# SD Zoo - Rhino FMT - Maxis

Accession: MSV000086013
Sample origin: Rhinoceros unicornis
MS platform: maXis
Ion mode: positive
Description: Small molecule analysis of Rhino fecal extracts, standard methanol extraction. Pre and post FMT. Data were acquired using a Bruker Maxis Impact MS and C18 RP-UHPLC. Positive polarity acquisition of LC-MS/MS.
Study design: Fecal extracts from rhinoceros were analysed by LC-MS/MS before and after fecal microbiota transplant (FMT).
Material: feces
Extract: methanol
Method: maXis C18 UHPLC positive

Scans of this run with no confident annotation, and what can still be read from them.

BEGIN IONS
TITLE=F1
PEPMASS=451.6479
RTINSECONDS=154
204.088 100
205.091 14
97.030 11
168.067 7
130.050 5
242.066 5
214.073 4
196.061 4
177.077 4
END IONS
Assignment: Low-mass fragments fit 168.067 C8H10NO3+, 130.050 C5H8NO3+, 97.030 C5H5O2+. No formula scored well. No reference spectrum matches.

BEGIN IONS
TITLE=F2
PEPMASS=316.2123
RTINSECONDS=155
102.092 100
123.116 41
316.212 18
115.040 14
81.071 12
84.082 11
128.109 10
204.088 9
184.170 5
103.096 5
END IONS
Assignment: C16H30NO5+; most likely C16H29NO5 as [M+H]+. No structure assigned. Class: Fatty Acyls.
Structure candidates for C16H29NO5 [M+H]+, most likely first: COC(=O)CCC(=O)OCCN1C(C)(C)CC(O)CC1(C)C (11%); CC1(C)CC(OC(=O)CCCC(=O)O)CC(C)(C)N1CCO (in silico) (3%); COC(=O)CCC(=O)OC1CC(C)(C)N(CCO)C(C)(C)C1 (in silico) (3%); other (83%)
Peaks: 316.212 C16H30NO5+ (precursor); 204.088 C8H14NO5+; 184.170 C11H22NO+; 123.116 C9H15+; 115.040 C5H7O3+; 102.092 C5H12NO+; 84.082 C5H10N+; 81.071 C6H9+

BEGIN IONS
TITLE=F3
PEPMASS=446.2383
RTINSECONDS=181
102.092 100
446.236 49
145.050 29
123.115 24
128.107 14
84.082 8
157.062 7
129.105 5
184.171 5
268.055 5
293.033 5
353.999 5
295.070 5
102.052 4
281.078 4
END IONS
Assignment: Tentative composition C21H36NO9+.
Structure candidates for C21H35NO9 [M+H]+, most likely first: CC1(C)CC(OC(=O)CCC(=O)OCCOC(=O)CCC(=O)O)CC(C)(C)N1CCO (in silico) (21%); other (79%)
Peaks: 446.236 C21H36NO9+ (precursor); 184.171 C11H22NO+; 145.050 C6H9O4+; 128.107 C7H14NO+; 102.092 C5H12NO+; 84.082 C5H10N+

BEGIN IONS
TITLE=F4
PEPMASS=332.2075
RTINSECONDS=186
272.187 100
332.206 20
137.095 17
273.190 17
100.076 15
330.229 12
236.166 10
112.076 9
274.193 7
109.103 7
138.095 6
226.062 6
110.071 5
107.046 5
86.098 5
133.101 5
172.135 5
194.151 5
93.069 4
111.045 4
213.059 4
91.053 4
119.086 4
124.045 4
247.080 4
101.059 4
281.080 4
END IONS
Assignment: Mass differences fit C2H4O2 to 272.187. Low-mass fragments fit 112.076 C6H10NO+, 110.071 C5H8N3+. Candidate ion formulas, none certain: C16H30NO6+ 0.46. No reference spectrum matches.

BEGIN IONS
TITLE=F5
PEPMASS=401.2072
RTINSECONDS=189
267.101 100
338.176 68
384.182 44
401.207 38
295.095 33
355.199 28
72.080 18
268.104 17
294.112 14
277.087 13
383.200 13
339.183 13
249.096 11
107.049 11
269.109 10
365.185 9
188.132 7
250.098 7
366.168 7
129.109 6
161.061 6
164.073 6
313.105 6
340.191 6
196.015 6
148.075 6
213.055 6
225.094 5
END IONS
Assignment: Tentative composition C22H29N2O5+.
Peaks: 401.207 C22H29N2O5+ (precursor); 384.182 C22H26NO5+; 383.200 C22H27N2O4+; 365.185 C22H25N2O3+; 340.191 C21H26NO3+; 339.183 C21H25NO3+•; 338.176 C21H24NO3+; 269.109 C19H13N2+; 267.101 C17H15O3+; 213.055 C13H9O3+; 161.061 C10H9O2+; 107.049 C7H7O+; 72.080 C4H10N+

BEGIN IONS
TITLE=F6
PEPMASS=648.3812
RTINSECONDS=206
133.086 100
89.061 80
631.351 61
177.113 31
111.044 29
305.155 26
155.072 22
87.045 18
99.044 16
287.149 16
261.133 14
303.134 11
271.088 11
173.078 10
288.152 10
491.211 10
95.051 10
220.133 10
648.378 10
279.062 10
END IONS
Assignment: C28H58NO15+; most likely C28H54O15 as [M+NH4]+. No structure assigned.
Structure candidates for C28H54O15 [M+NH4]+, most likely first: OCCOCCOCCOCCOCCOCCOC1COC2C(OCCOCCOCCOCCOCCO)COC12 (in silico) (8%); O=C(O)CCCCC(=O)OCCOCCOCCOCCOCCOCCOCCOCCOCCOCCOCCO (5%); other (87%)
Peaks: 648.378 C28H58NO15+ (precursor); 305.155 C21H21O2+; 303.134 C13H21NO7+•; 288.152 C21H20O+•; 287.149 C14H23O6+; 261.133 C12H21O6+; 220.133 C13H18NO2+; 177.113 C8H17O4+; 155.072 C8H11O3+; 133.086 C6H13O3+; 111.044 C6H7O2+; 99.044 C5H7O2+; 89.061 C4H9O2+; 87.045 C4H7O2+

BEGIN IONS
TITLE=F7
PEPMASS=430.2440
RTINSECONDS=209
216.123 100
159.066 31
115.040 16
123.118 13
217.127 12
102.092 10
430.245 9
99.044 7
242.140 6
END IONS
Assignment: [M+H]+ of C21H35NO8, probably COC(=O)CCC(=O)OCCN1C(C)(C)CC(OC(=O)CCC(=O)OC)CC1(C)C. Class: Carboxylic acids and derivatives.
Structure candidates for C21H35NO8 [M+H]+, most likely first: COC(=O)CCC(=O)OCCN1C(C)(C)CC(OC(=O)CCC(=O)OC)CC1(C)C (78%); other (22%)
Peaks: 430.245 C21H36NO8+ (precursor); 242.140 C12H20NO4+; 216.123 C10H18NO4+; 159.066 C7H11O4+ (*CCOC(=O)CCC(=O)OC); 123.118 C9H15+; 115.040 C5H7O3+ (*C(=O)CCC(=O)OC); 102.092 C5H12NO+; 99.044 C5H7O2+

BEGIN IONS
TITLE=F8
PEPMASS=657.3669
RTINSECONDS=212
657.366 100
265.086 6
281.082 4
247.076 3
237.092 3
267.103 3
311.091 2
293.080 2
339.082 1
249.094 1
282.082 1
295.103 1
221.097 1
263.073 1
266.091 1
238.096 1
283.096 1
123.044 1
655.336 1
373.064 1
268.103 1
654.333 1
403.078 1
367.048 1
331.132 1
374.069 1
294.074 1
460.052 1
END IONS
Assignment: [M+Na]+ of C28H58O15; best candidate, uncertain: HO-PEG14-OH, OCCOCCOCCOCCOCCOCCOCCOCCOCCOCCOCCOCCOCCOCCO. Another ion of the same compound would help confirm this.
Peaks: 657.366 C28H58NaO15+ (precursor); 281.082 C17H13O4+; 267.103 C17H15O3+; 263.073 C8H16NaO8+; 247.076 C17H11O2+; 237.092 C16H13O2+; 221.097 C16H13O+

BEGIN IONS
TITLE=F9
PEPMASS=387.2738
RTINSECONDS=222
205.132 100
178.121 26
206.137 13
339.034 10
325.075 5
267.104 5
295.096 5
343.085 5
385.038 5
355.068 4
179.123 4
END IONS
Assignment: Tentative composition C20H36N4NaO2+. This scan alone may not settle the call.
Peaks: 205.132 C10H18N2NaO+; 178.121 C9H17NNaO+

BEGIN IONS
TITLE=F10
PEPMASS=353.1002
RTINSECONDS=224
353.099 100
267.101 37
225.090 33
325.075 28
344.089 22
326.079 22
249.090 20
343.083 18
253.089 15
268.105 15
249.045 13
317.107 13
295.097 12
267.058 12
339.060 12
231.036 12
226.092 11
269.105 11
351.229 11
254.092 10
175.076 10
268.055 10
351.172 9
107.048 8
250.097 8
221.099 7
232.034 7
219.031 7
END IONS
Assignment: Tentative composition C18H18NaO6+. This scan alone may not settle the call.

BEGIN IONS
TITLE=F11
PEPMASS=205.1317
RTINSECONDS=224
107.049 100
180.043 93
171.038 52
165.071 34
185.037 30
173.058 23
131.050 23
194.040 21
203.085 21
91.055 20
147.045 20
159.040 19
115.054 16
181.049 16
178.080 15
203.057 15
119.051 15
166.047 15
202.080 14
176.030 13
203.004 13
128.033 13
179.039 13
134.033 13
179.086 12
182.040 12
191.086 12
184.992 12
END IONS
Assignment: Low-mass fragments fit 115.054 C9H7+. No formula scored well. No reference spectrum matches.

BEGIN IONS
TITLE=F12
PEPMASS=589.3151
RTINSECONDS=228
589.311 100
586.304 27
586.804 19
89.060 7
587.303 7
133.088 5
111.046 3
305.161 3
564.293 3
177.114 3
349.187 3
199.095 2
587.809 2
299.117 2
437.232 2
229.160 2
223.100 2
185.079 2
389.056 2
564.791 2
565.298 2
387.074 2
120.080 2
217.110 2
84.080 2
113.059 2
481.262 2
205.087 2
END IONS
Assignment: Low-mass fragments fit 89.060 C4H9O2+, 84.080 C5H10N+. No formula scored well. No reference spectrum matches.

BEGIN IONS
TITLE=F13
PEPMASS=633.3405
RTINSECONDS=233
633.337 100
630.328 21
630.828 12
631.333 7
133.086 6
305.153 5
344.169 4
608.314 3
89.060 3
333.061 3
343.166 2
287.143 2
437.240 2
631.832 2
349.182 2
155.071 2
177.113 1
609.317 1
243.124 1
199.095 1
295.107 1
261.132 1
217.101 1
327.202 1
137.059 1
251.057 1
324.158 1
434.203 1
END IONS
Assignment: Low-mass fragments fit 155.071 C8H11O3+, 89.060 C4H9O2+. No formula scored well. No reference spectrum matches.

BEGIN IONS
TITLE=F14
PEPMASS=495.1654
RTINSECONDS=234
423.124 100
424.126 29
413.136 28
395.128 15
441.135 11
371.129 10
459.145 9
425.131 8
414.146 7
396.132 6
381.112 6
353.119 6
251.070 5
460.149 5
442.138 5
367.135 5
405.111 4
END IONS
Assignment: Tentative composition C27H27O9+.
Peaks: 459.145 C27H23O7+; 441.135 C27H21O6+; 423.124 C27H19O5+; 405.111 C27H17O4+; 395.128 C26H19O4+; 381.112 C25H17O4+; 371.129 C24H19O4+; 367.135 C25H19O3+; 353.119 C24H17O3+; 251.070 C16H11O3+

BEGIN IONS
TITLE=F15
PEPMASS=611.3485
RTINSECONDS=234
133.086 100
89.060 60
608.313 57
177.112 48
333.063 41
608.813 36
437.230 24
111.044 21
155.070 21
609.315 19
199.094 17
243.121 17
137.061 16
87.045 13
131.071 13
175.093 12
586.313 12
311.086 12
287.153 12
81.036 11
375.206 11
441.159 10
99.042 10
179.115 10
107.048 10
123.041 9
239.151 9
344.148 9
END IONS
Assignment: Low-mass fragments fit 137.061 C8H9O2+, 131.071 C6H11O3+, 89.060 C4H9O2+, 87.045 C4H7O2+. No formula scored well. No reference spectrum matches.

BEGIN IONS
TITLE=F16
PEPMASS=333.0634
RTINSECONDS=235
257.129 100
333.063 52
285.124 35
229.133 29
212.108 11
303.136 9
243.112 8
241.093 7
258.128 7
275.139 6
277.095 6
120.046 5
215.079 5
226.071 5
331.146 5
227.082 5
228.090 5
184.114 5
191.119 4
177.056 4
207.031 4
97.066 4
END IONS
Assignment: Composition C12H14N4NaO4S+; not identified further. Another ion of the same compound would help confirm this. Much of the strong signal is not assigned to this ion.

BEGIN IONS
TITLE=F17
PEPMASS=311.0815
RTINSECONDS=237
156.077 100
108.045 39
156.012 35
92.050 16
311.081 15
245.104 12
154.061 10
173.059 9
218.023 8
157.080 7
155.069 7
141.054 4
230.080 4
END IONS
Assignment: [M+H]+ of C12H14N4O4S, probably Sulfadimethoxine, COc1cc(NS(=O)(=O)c2ccc(N)cc2)nc(OC)n1. Class: Benzene and substituted derivatives.
Structure candidates for C12H14N4O4S [M+H]+, most likely first: Sulfadimethoxine, COc1cc(NS(=O)(=O)c2ccc(N)cc2)nc(OC)n1 (79%); sulphamoprine, COc1cc(OC)nc(NS(=O)(=O)c2ccc(N)cc2)n1 (9%); Sulfadoxine, COc1ncnc(NS(=O)(=O)c2ccc(N)cc2)c1OC (5%); other (7%)
Peaks: 311.081 C12H15N4O4S+ (precursor); 245.104 C12H13N4O2+; 218.023 C6H8N3O4S+ (*S(=O)(=O)Nc1cc(OC)nc(OC)n1); 156.077 C6H10N3O2+ (*Nc1cc(OC)nc(OC)n1); 156.012 C6H6NO2S+ (*S(=O)(=O)c1ccc(N)cc1); 154.061 C6H8N3O2+ (*Nc1cc(OC)nc(OC)n1); 108.045 C6H6NO+; 92.050 C6H6N+ (*c1ccc(N)cc1)

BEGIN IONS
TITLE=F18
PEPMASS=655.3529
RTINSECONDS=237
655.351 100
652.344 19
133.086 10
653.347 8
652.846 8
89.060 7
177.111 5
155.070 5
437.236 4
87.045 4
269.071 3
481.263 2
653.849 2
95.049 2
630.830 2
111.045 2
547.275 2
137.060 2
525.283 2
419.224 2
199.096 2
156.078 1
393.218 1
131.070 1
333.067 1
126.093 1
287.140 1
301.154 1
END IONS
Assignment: Low-mass fragments fit 111.045 C6H7O2+, 89.060 C4H9O2+, 87.045 C4H7O2+. No formula scored well. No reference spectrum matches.

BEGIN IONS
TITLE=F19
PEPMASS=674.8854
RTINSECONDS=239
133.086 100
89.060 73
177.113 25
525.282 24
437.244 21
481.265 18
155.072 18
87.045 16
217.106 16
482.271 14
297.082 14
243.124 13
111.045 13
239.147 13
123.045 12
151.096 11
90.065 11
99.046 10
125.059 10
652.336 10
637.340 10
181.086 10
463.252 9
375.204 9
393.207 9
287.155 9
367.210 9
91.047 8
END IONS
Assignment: Low-mass fragments fit 89.060 C4H9O2+, 87.045 C4H7O2+. No formula scored well. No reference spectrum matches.
